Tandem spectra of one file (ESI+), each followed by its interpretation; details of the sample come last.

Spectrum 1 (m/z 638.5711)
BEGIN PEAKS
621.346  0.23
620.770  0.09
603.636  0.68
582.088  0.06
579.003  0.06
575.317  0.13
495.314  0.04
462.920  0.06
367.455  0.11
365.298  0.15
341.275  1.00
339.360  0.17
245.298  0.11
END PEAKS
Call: Ion formula probably C39H76NO5+. Much of the strong signal is not assigned to this ion. Elutes at 34.4 min.

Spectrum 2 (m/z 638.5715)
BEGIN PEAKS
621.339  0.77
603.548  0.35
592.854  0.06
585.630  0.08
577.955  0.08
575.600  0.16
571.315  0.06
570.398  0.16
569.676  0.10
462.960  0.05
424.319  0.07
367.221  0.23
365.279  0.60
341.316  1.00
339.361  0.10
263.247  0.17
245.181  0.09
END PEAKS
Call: Ion formula probably C39H76NO5+. This scan alone may not settle the call. Much of the strong signal is not assigned to this ion. Elutes at 34.7 min.

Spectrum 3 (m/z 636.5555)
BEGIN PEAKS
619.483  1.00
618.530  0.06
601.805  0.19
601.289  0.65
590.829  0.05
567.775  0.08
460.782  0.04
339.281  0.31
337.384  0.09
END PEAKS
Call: Ion formula probably C39H74NO5+. This scan alone may not settle the call. Much of the strong signal is not assigned to this ion. Elutes at 34.5 min.

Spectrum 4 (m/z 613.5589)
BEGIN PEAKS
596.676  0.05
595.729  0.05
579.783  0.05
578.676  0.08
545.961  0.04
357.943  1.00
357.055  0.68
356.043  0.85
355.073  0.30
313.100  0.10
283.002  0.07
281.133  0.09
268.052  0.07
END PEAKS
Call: Ion formula probably C37H74NO5+. The selected precursor is its M+1 isotope peak. Elutes at 34.6 min.

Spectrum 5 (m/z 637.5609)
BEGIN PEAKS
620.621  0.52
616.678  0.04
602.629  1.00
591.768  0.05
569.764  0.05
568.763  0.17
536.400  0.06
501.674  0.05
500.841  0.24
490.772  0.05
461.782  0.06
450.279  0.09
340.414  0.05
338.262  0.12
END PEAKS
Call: Likely inorganic or metal-containing ion. Elutes at 34.0 min.

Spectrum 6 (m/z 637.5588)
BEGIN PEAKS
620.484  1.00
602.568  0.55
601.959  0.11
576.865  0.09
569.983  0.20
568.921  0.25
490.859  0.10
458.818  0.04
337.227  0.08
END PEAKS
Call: Likely inorganic or metal-containing ion. Elutes at 33.7 min.

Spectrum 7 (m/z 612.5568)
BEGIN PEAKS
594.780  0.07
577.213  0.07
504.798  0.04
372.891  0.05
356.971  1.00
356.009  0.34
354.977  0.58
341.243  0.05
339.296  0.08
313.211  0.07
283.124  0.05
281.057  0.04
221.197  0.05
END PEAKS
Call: Ion formula probably C37H74NO5+. Much of the strong signal is not assigned to this ion. Elutes at 33.1 min.

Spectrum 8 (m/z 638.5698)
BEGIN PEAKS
621.529  0.18
615.555  0.06
603.543  0.27
593.041  0.04
575.673  0.07
571.062  0.06
477.071  0.07
367.395  0.25 [C25H51O+]
365.308  0.26 [C23H41O3+]
341.254  1.00
339.308  0.19
263.280  0.14
END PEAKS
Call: Ion formula probably C39H76NO5+. This scan alone may not settle the call. Elutes at 32.3 min.

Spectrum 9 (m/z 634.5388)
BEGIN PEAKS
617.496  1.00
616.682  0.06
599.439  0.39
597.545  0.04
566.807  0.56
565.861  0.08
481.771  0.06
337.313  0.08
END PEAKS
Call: Ion formula probably C37H73NNaO5+. This ion alone may not settle the call. Elutes at 33.0 min.

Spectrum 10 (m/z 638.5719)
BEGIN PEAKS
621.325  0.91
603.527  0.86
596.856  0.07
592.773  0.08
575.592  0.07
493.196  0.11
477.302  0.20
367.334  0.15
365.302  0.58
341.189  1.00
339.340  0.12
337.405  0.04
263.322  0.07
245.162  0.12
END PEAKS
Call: Ion formula probably C39H76NO5+. Elutes at 32.9 min.

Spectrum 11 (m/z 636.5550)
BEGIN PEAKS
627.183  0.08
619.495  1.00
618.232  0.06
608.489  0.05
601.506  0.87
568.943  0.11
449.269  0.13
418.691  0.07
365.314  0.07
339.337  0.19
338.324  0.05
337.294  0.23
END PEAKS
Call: Ion formula probably C39H74NO5+. This scan alone may not settle the call. Much of the strong signal is not assigned to this ion. Elutes at 33.3 min.

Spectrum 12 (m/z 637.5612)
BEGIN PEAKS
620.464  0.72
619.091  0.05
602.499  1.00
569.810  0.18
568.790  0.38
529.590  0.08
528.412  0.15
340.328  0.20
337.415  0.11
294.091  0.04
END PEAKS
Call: Ion formula probably C39H74NO5+. The selected precursor is its M+1 isotope peak. Elutes at 33.2 min.

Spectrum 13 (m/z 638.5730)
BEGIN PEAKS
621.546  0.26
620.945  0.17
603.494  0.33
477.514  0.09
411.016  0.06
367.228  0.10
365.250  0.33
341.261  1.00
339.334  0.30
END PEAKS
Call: Ion formula probably C39H76NO5+. Much of the strong signal is not assigned to this ion. Elutes at 34.7 min.

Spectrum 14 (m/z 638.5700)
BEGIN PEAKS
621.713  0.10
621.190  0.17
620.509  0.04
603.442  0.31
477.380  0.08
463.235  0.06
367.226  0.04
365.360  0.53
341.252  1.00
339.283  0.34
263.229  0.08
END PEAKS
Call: Ion formula probably C39H76NO5+. This scan alone may not settle the call. Much of the strong signal is not assigned to this ion. Elutes at 34.1 min.

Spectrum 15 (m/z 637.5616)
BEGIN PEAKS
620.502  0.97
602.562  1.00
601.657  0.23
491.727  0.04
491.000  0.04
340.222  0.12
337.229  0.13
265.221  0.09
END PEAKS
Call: Likely inorganic or metal-containing ion. Elutes at 32.5 min.

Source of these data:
Sample origin: Mus musculus
Mass spectrometer: LTQ-FT Thermo Scientific
Material: hepatocyte lipid droplets
Method: TG positive mode LC-MS, LTQ ion trap
Treatment: fasted, normal chow diet
Genotype: wild type
Study: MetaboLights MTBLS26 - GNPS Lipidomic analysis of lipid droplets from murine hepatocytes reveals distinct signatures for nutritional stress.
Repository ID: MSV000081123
